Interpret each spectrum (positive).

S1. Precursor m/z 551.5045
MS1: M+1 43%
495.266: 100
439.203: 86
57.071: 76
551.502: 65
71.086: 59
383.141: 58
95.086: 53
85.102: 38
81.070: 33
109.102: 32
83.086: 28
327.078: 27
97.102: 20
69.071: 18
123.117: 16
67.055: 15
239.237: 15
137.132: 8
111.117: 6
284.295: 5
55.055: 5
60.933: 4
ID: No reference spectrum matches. No confident formula. Small ions: 137.132 C10H17+, 123.117 C9H15+, 111.117 C8H15+, 109.102 C8H13+, 97.102 C7H13+, 95.086 C7H11+, 85.102 C6H13+, 83.086 C6H11+, 81.070 C6H9+, 71.086 C5H11+, 69.071 C5H9+, 67.055 C5H7+, 57.071 C4H9+, 55.055 C4H7+. Elutes at 11.8 min.

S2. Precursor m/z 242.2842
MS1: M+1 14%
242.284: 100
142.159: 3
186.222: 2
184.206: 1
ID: Likely Tetrabutylammonium, CCCC[N+](CCCC)(CCCC)CCCC or a close isomer (C16H36N, [M]+). Class: Organonitrogen compounds. Estimated probability 0.88. Elutes at 11.4 min.
Peaks: 242.284 = precursor | 186.222 = C12H28N+ | 184.206 = C12H26N+ | 142.159 = C9H20N+
Structure candidates for C16H36N [M]+, most likely first: 0.48 Tetrabutylammonium, CCCC[N+](CCCC)(CCCC)CCCC | 0.52 something else

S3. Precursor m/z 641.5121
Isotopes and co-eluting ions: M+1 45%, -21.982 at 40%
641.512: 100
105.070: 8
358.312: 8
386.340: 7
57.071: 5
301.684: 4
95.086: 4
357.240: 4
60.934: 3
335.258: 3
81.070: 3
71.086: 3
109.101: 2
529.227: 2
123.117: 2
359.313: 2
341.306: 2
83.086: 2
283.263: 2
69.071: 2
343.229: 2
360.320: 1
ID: Tentative composition C39H70NaO5+. A better scan would help confirm this. Estimated probability 0.72. Elutes at 11.6 min.
Peaks: 641.512 = precursor | 357.240 = C21H34NaO3+ | 343.229 = C22H31O3+ | 341.306 = C21H41O3+ | 335.258 = C19H36NaO3+ | 283.263 = C18H35O2+ | 123.117 = C9H15+ | 109.101 = C8H13+ | 105.070 = C8H9+ | 95.086 = C7H11+ | 83.086 = C6H11+ | 81.070 = C6H9+ | 71.086 = C5H11+ | 69.071 = C5H9+ | 57.071 = C4H9+

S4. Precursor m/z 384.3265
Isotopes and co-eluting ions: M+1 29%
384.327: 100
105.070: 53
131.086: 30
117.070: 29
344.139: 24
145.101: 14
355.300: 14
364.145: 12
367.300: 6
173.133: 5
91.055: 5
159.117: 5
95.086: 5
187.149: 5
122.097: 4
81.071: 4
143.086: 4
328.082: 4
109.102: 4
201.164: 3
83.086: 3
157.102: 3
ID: Tentative composition C26H42NO+. Estimated probability 0.76. Elutes at 11.8 min.
Peaks: 384.327 = precursor | 355.300 = C25H39O+ | 201.164 = C15H21+ | 187.149 = C14H19+ | 173.133 = C13H17+ | 159.117 = C12H15+ | 157.102 = C12H13+ | 145.101 = C11H13+ | 143.086 = C11H11+ | 131.086 = C10H11+ | 122.097 = C8H12N+ | 117.070 = C9H9+ | 109.102 = C8H13+ | 105.070 = C8H9+ | 95.086 = C7H11+ | 91.055 = C7H7+ | 83.086 = C6H11+ | 81.071 = C6H9+

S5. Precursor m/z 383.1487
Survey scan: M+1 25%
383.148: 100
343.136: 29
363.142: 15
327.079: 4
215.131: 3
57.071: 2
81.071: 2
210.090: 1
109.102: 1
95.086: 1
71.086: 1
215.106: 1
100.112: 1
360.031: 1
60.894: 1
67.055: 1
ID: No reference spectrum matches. No confident formula. Small ions: 81.071 C6H9+, 57.071 C4H9+. Elutes at 11.7 min.

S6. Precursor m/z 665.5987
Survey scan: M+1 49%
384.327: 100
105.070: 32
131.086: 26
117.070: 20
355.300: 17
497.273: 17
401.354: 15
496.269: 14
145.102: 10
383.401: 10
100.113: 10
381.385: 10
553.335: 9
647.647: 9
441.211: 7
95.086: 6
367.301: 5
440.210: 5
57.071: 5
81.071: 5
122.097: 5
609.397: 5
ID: Tentative composition C44H77N2O2+. Estimated probability 0.53. Elutes at 11.5 min.
Peaks: 401.354 = C26H45N2O+ | 384.327 = C26H42NO+ | 383.401 = C24H51N2O+ | 381.385 = C24H49N2O+ | 367.301 = C26H39O+ | 355.300 = C25H39O+ | 145.102 = C11H13+ | 131.086 = C10H11+ | 122.097 = C8H12N+ | 117.070 = C9H9+ | 105.070 = C8H9+ | 100.113 = C6H14N+ | 95.086 = C7H11+ | 81.071 = C6H9+ | 57.071 = C4H9+
Structure candidates for C44H76N2O2 [M+H]+, most likely first: 0.08 CCCCCCCCC=CCCCCCCCC(=O)NCc1cccc(CNC(=O)CCCCCCCC=CCCCCCCCC)c1 | 0.05 CCCCCCCCC=CCCCCCCCC(=O)NCc1ccc(CNC(=O)CCCCCCCC=CCCCCCCCC)cc1 | 0.87 something else

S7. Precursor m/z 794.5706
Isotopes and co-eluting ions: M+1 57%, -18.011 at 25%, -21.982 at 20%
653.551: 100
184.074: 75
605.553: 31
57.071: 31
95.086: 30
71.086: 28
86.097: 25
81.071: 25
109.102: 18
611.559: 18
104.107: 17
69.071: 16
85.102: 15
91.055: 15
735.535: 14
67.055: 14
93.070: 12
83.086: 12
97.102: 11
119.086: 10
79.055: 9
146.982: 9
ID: Ion formula C45H81NO8P+; adduct and structure open. Class: Glycerophospholipids. Estimated probability 0.97. Elutes at 11.3 min.
Peaks: 735.535 = C43H76O7P+ | 605.553 = C39H73O4+ | 184.074 = C5H15NO4P+ | 119.086 = C9H11+ | 109.102 = C8H13+ | 104.107 = C5H14NO+ | 97.102 = C7H13+ | 95.086 = C7H11+ | 93.070 = C7H9+ | 91.055 = C7H7+ | 86.097 = C5H12N+ | 85.102 = C6H13+ | 83.086 = C6H11+ | 81.071 = C6H9+ | 79.055 = C6H7+ | 71.086 = C5H11+ | 69.071 = C5H9+ | 67.055 = C5H7+ | 57.071 = C4H9+

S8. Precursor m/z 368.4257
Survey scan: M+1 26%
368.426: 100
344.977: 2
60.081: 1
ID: Tentative composition C25H54N+. Elutes at 11.8 min.

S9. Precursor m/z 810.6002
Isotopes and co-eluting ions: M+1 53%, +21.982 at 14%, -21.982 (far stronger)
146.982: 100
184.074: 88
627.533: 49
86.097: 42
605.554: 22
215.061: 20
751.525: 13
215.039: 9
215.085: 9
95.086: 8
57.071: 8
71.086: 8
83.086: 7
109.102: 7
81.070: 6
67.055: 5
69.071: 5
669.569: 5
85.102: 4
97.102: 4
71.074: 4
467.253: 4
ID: Ion formula C46H85NO8P+; adduct and structure open. A better scan would help confirm this. Elutes at 11.5 min.

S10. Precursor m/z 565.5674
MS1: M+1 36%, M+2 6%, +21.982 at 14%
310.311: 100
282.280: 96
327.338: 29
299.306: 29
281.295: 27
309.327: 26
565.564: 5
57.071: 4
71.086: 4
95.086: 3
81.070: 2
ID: Likely N-[2-(hexadecanoylamino)ethyl]octadecanamide, CCCCCCCCCCCCCCCCCC(=O)NCCNC(=O)CCCCCCCCCCCCCCC or a close isomer (C36H72N2O2, [M+H]+). Class: Fatty Acyls. Estimated probability 0.73. Elutes at 11.6 min.
Peaks: 565.564 = precursor | 327.338 = C20H43N2O+ | 310.311 = C20H40NO+ | 309.327 = C20H41N2+ | 299.306 = C18H39N2O+ | 282.280 = C18H36NO+ | 281.295 = C18H37N2+
Structure candidates for C36H72N2O2 [M+H]+, most likely first: 0.73 N-[2-(hexadecanoylamino)ethyl]octadecanamide, CCCCCCCCCCCCCCCCCC(=O)NCCNC(=O)CCCCCCCCCCCCCCC | 0.27 something else

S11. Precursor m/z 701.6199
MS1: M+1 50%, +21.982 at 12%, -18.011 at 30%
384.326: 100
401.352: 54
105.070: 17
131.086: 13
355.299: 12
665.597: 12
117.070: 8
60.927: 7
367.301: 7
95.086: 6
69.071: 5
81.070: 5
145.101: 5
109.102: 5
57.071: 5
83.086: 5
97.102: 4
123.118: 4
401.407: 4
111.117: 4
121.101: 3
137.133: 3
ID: Tentative composition C44H81N2O4+. Estimated probability 0.67. Elutes at 11.5 min.
Peaks: 384.326 = C26H42NO+ | 367.301 = C26H39O+ | 145.101 = C11H13+ | 131.086 = C10H11+ | 123.118 = C9H15+ | 117.070 = C9H9+ | 109.102 = C8H13+ | 105.070 = C8H9+ | 97.102 = C7H13+ | 95.086 = C7H11+ | 83.086 = C6H11+ | 81.070 = C6H9+ | 69.071 = C5H9+ | 57.071 = C4H9+
Structure candidates for C44H80N2O4 [M+H]+, most likely first: 0.32 CCCCCCC(O)CCCCCCCCCCC(=O)NCc1cccc(CNC(=O)CCCCCCCCCCC(O)CCCCCC)c1 | 0.68 something else

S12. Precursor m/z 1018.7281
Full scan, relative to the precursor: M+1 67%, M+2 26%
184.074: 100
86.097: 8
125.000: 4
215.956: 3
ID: A weak lead: PC 54:12, C62H100NO8P, [M+H]+. Estimated probability 0.56. Elutes at 11.7 min.
Peaks: 184.074 = C5H15NO4P+ | 86.097 = C5H12N+

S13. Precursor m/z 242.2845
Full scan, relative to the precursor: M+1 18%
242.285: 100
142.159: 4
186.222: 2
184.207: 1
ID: Likely Tetrabutylammonium, CCCC[N+](CCCC)(CCCC)CCCC or a close isomer (C16H36N, [M]+). Class: Organonitrogen compounds. Estimated probability 0.88. Elutes at 11.6 min.
Peaks: 242.285 = precursor | 186.222 = C12H28N+ | 184.207 = C12H26N+ | 142.159 = C9H20N+
Structure candidates for C16H36N [M]+, most likely first: 0.48 Tetrabutylammonium, CCCC[N+](CCCC)(CCCC)CCCC | 0.52 something else

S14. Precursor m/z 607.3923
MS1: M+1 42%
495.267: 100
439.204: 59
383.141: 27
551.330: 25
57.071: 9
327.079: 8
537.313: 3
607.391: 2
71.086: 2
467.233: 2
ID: C38H56O4P+; most likely C38H55O4P as [M+H]+. No structure assigned. Class: Organic phosphoric acids and derivatives. Estimated probability 0.87. Elutes at 11.3 min.
Peaks: 607.391 = precursor | 551.330 = C34H48O4P+ | 495.267 = C30H40O4P+ | 439.204 = C26H32O4P+ | 383.141 = C22H24O4P+ | 327.079 = C18H16O4P+ | 57.071 = C4H9+
Structure candidates for C38H55O4P [M+H]+, most likely first: 0.16 CC(C)(C)c1ccc(OP(=O)(Oc2ccc(C(C)(C)C)cc2C(C)(C)C)Oc2ccc(C(C)(C)C)cc2C(C)(C)C)cc1 (in silico) | 0.04 (2-tert-butylphenyl) bis(2,4-ditert-butylphenyl) phosphate, CC(C)(C)c1ccc(OP(=O)(Oc2ccccc2C(C)(C)C)Oc2ccc(C(C)(C)C)cc2C(C)(C)C)c(C(C)(C)C)c1 | 0.80 something else

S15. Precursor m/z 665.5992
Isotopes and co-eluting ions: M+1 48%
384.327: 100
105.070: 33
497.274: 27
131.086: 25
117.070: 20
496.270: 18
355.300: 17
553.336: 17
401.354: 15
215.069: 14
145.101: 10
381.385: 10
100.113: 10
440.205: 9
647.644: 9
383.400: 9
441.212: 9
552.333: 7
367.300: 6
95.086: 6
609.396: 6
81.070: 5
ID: Tentative composition C44H77N2O2+. Estimated probability 0.53. Elutes at 11.3 min.
Peaks: 401.354 = C26H45N2O+ | 384.327 = C26H42NO+ | 381.385 = C24H49N2O+ | 367.300 = C26H39O+ | 355.300 = C25H39O+ | 145.101 = C11H13+ | 131.086 = C10H11+ | 117.070 = C9H9+ | 105.070 = C8H9+ | 100.113 = C6H14N+ | 95.086 = C7H11+ | 81.070 = C6H9+
Structure candidates for C44H76N2O2 [M+H]+, most likely first: 0.08 CCCCCCCCC=CCCCCCCCC(=O)NCc1cccc(CNC(=O)CCCCCCCC=CCCCCCCCC)c1 | 0.05 CCCCCCCCC=CCCCCCCCC(=O)NCc1ccc(CNC(=O)CCCCCCCC=CCCCCCCCC)cc1 | 0.87 something else

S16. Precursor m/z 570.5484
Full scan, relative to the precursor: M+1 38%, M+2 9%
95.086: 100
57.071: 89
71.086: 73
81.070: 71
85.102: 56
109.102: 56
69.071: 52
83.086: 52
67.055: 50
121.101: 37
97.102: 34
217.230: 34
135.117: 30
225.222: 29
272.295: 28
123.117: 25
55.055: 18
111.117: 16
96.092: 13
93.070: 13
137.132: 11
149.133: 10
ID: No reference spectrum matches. Candidate ion formulas, none certain: C35H72NO4+ (score 0.49, explains 89%). Small ions: 149.133 C11H17+, 135.117 C10H15+, 121.101 C9H13+, 111.117 C8H15+, 109.102 C8H13+, 97.102 C7H13+, 95.086 C7H11+, 93.070 C7H9+, 85.102 C6H13+, 83.086 C6H11+, 81.070 C6H9+, 71.086 C5H11+, 69.071 C5H9+, 67.055 C5H7+, 57.071 C4H9+, 55.055 C4H7+. Elutes at 11.7 min.

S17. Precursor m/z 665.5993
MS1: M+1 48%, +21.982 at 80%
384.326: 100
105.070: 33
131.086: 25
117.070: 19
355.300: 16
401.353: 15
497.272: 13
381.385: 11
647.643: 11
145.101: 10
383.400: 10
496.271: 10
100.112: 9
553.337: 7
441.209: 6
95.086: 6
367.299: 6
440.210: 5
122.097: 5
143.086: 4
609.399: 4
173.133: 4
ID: Tentative composition C44H77N2O2+. Estimated probability 0.53. Elutes at 11.7 min.
Peaks: 401.353 = C26H45N2O+ | 384.326 = C26H42NO+ | 383.400 = C24H51N2O+ | 381.385 = C24H49N2O+ | 355.300 = C25H39O+ | 173.133 = C13H17+ | 145.101 = C11H13+ | 143.086 = C11H11+ | 131.086 = C10H11+ | 122.097 = C8H12N+ | 117.070 = C9H9+ | 105.070 = C8H9+ | 100.112 = C6H14N+ | 95.086 = C7H11+
Structure candidates for C44H76N2O2 [M+H]+, most likely first: 0.08 CCCCCCCCC=CCCCCCCCC(=O)NCc1cccc(CNC(=O)CCCCCCCC=CCCCCCCCC)c1 | 0.05 CCCCCCCCC=CCCCCCCCC(=O)NCc1ccc(CNC(=O)CCCCCCCC=CCCCCCCCC)cc1 | 0.87 something else

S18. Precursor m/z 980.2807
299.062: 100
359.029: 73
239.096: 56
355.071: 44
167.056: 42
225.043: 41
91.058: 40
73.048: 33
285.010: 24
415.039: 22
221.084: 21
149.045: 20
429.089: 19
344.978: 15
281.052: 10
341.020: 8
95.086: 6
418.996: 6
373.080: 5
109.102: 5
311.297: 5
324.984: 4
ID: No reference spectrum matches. No confident formula. Small ions: 149.045 C5H9O5+, 109.102 C8H13+, 95.086 C7H11+. Elutes at 11.8 min.

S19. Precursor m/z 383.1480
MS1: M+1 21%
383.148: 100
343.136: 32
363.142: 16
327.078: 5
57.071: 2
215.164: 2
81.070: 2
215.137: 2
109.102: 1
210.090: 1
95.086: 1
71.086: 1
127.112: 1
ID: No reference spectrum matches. No confident formula. Precursor loses HF to 363.142. Small ions: 81.070 C6H9+, 57.071 C4H9+. Elutes at 11.4 min.

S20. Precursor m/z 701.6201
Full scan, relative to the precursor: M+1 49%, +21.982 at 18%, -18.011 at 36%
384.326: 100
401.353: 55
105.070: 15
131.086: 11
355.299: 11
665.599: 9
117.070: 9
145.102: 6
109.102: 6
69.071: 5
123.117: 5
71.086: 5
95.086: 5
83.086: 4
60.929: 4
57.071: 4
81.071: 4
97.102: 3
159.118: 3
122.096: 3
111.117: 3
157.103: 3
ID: Tentative composition C44H81N2O4+. Class: Fatty Acyls. Estimated probability 0.67. Elutes at 11.7 min.
Peaks: 665.599 = C44H77N2O2+ | 401.353 = C26H45N2O+ | 384.326 = C26H42NO+ | 145.102 = C11H13+ | 131.086 = C10H11+ | 123.117 = C9H15+ | 117.070 = C9H9+ | 109.102 = C8H13+ | 105.070 = C8H9+ | 95.086 = C7H11+ | 83.086 = C6H11+ | 71.086 = C5H11+ | 69.071 = C5H9+ | 57.071 = C4H9+
Structure candidates for C44H80N2O4 [M+H]+, most likely first: 0.32 CCCCCCC(O)CCCCCCCCCCC(=O)NCc1cccc(CNC(=O)CCCCCCCCCCC(O)CCCCCC)c1 | 0.68 something else

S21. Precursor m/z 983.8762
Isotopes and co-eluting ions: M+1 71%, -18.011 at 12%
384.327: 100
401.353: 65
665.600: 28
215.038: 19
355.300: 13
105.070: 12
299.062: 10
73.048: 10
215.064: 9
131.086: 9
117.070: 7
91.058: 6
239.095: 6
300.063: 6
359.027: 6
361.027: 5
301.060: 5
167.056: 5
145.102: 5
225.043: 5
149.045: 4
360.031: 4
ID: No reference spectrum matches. No confident formula. Small ions: 131.086 C10H11+, 117.070 C9H9+, 105.070 C8H9+. Elutes at 11.4 min.

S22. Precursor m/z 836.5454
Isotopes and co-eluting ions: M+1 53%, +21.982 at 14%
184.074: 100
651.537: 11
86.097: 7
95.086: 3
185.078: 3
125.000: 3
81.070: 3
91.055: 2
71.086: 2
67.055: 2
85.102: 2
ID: Tentative composition C46H79NO10P+. This spectrum alone may not be enough to confirm it. Estimated probability 0.71. Elutes at 11.3 min.
Peaks: 184.074 = C5H15NO4P+

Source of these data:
Species: Danio rerio
Acquired on: Thermo Q Exactive HF-X Orbitrap
Run details: genotype: tango2 mutant; method: reversed phase C18, positive/negative switching, lipidomics; material: muscle; time: 4 weeks; chromatography: Reversed phase; ACQUITY UPLC BEH C18 (100 x 2.1mm,1.7um)
Dataset: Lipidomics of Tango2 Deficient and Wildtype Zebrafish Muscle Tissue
